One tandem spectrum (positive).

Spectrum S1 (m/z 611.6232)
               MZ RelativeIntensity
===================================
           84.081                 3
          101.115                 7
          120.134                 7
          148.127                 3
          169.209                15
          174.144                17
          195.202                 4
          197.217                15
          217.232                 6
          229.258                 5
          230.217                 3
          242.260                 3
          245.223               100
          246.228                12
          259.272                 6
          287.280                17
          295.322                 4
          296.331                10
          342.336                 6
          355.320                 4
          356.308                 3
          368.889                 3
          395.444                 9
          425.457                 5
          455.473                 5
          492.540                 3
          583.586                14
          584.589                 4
Losses from the precursor: C2H4 to 583.586. Tentative formulas, best first: C42H79N2+, score 0.12. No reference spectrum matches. tR 2.8 min.

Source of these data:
Source: Escherichia coli
Acquired on: maXis 4G
This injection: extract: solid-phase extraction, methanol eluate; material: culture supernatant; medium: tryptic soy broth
Study: AMG Bloom Attack
